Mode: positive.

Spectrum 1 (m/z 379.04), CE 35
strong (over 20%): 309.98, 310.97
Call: Reads as inorganic or metal-containing ion. This scan alone may not settle the call. Confidence 0.78. Retention 436 s.

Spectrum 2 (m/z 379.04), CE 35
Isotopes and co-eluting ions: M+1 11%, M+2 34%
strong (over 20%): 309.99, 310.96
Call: Reads as inorganic or metal-containing ion. This scan alone may not settle the call. Confidence 0.78. Retention 438 s.

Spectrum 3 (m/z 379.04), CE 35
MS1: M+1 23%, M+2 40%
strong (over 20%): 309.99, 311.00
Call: Reads as inorganic or metal-containing ion. This scan alone may not settle the call. Confidence 0.78. Retention 440 s.

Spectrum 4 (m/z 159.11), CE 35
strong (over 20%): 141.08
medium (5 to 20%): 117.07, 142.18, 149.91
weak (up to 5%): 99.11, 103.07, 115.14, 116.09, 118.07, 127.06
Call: Ion C7H15N2O2+, likely [M+H]+ of C7H14N2O2; structure open. This scan alone may not settle the call. Confidence 0.85. Retention 441 s.

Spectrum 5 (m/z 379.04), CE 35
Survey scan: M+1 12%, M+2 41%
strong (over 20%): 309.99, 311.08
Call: Reads as inorganic or metal-containing ion. This scan alone may not settle the call. Confidence 0.78. Retention 442 s.

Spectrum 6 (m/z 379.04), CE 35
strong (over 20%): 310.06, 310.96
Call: Reads as inorganic or metal-containing ion. This scan alone may not settle the call. Confidence 0.78. Retention 444 s.

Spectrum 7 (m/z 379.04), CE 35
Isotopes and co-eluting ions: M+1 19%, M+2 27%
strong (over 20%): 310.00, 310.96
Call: Reads as inorganic or metal-containing ion. This scan alone may not settle the call. Confidence 0.78. Retention 446 s.

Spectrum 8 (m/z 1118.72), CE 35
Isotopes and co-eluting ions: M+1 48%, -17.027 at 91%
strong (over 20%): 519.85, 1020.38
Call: Tentative composition C60H96N9O11+. This ion alone may not settle the call. Retention 447 s.

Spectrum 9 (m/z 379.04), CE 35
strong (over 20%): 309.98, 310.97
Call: Reads as inorganic or metal-containing ion. This scan alone may not settle the call. Confidence 0.78. Retention 447 s.

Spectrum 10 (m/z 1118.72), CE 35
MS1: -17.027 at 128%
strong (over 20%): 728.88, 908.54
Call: Tentative composition C60H96N9O11+. This ion alone may not settle the call. Confidence 0.79. Retention 450 s.

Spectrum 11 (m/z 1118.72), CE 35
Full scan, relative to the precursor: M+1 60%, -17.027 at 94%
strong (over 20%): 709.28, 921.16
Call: Tentatively Aureobasidin A, CCC(C)C1NC(=O)C2CCCN2C(=O)C(Cc2ccccc2)N(C)C(=O)C(Cc2ccccc2)NC(=O)C(C(C)C)N(C)C(=O)C(C(C)CC)OC(=O)C(C(C)(C)O)N(C)C(=O)C(CC(C)C)NC(=O)C(C(C)C)N(C)C1=O or a related isomer (C60H92N8O11, [M+NH4]+). This ion alone may not settle the call. Confidence 0.53. Retention 457 s.

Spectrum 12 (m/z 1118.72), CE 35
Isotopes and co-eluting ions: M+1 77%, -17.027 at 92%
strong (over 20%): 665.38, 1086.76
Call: Tentative composition C60H96N9O11+. This ion alone may not settle the call. Retention 459 s.

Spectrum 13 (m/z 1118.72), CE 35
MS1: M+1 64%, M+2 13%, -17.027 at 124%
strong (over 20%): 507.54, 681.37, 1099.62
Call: Tentatively Aureobasidin A, CCC(C)C1NC(=O)C2CCCN2C(=O)C(Cc2ccccc2)N(C)C(=O)C(Cc2ccccc2)NC(=O)C(C(C)C)N(C)C(=O)C(C(C)CC)OC(=O)C(C(C)(C)O)N(C)C(=O)C(CC(C)C)NC(=O)C(C(C)C)N(C)C1=O or a related isomer (C60H92N8O11, [M+NH4]+). This ion alone may not settle the call. Confidence 0.52. Retention 464 s.

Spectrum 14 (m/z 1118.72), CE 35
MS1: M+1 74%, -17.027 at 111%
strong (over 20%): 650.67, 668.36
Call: Tentative composition C60H96N9O11+. This ion alone may not settle the call. Confidence 0.78. Retention 466 s.

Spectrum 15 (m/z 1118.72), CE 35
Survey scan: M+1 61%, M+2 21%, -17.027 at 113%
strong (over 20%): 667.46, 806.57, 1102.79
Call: Tentative composition C60H96N9O11+. This ion alone may not settle the call. Confidence 0.83. Retention 469 s.

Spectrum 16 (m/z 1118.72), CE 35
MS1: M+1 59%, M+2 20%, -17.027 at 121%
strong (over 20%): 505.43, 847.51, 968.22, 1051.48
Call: Tentative composition C60H96N9O11+. This ion alone may not settle the call. Retention 471 s.

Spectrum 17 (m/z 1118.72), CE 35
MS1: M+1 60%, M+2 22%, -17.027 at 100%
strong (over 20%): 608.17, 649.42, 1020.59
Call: Tentative composition C60H96N9O11+. This ion alone may not settle the call. Retention 489 s.

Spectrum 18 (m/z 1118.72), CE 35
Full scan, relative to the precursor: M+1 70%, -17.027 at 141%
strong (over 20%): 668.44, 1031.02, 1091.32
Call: Tentative composition C60H96N9O11+. This ion alone may not settle the call. Retention 492 s.

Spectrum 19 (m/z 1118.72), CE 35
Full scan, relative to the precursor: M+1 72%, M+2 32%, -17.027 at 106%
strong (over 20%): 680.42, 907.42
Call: Tentative composition C60H96N9O11+. This ion alone may not settle the call. Retention 496 s.

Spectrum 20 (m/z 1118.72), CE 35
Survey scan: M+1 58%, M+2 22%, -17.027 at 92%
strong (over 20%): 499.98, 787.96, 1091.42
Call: Tentative composition C60H96N9O11+. This ion alone may not settle the call. Retention 498 s.

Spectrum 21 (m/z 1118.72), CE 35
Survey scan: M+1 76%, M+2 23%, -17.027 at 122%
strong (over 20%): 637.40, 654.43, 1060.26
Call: Tentative composition C60H96N9O11+. This ion alone may not settle the call. Confidence 0.72. Retention 507 s.

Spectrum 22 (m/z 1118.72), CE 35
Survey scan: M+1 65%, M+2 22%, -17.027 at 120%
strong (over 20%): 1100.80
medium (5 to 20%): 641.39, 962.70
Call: Tentative composition C60H96N9O11+. This ion alone may not settle the call. Retention 508 s.

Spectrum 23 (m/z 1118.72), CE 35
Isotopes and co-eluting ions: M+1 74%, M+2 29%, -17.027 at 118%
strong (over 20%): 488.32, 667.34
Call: Tentative composition C60H96N9O11+. This ion alone may not settle the call. Confidence 0.68. Retention 510 s.

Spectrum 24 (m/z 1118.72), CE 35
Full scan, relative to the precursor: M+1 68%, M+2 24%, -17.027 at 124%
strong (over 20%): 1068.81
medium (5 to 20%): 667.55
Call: Tentative composition C60H96N9O11+. This ion alone may not settle the call. Retention 514 s.

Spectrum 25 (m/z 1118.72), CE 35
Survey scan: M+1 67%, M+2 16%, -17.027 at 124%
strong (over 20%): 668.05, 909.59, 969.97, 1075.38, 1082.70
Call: Tentative composition C60H96N9O11+. This ion alone may not settle the call. Retention 521 s.

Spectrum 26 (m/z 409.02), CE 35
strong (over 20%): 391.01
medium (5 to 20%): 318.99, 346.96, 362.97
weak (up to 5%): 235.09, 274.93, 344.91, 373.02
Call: Reads as inorganic or metal-containing ion. This scan alone may not settle the call. Confidence 0.78. Retention 525 s.

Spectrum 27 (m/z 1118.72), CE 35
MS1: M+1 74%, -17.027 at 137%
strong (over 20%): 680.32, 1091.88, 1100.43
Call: Tentative composition C60H96N9O11+. This ion alone may not settle the call. Retention 526 s.

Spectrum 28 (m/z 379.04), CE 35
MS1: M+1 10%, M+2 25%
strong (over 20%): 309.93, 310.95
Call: Reads as inorganic or metal-containing ion. This scan alone may not settle the call. Confidence 0.78. Retention 541 s.

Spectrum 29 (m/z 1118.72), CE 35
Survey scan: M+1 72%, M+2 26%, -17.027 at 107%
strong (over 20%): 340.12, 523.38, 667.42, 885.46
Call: Tentative composition C60H96N9O11+. This ion alone may not settle the call. Retention 542 s.

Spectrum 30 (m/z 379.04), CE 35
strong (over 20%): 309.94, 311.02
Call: Reads as inorganic or metal-containing ion. This scan alone may not settle the call. Confidence 0.78. Retention 542 s.

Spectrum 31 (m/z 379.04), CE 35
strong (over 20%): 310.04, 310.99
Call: Reads as inorganic or metal-containing ion. This scan alone may not settle the call. Confidence 0.78. Retention 547 s.

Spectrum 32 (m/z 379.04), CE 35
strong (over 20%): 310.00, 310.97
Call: Reads as inorganic or metal-containing ion. This scan alone may not settle the call. Confidence 0.78. Retention 549 s.

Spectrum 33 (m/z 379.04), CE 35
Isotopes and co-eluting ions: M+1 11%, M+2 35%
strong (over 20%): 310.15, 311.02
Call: Reads as inorganic or metal-containing ion. This scan alone may not settle the call. Confidence 0.78. Retention 551 s.

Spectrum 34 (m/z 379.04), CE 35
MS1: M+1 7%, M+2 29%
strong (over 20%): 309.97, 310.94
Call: Reads as inorganic or metal-containing ion. This scan alone may not settle the call. Confidence 0.78. Retention 553 s.

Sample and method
Study organism: Brassica oleracea var. capitata
Instrument: LTQ-FT (Thermo Fisher Scientific)
Sample: cultivar: Teruyoshi; tissue: leaf; organism: Brassica oleracea var. capitata
Title: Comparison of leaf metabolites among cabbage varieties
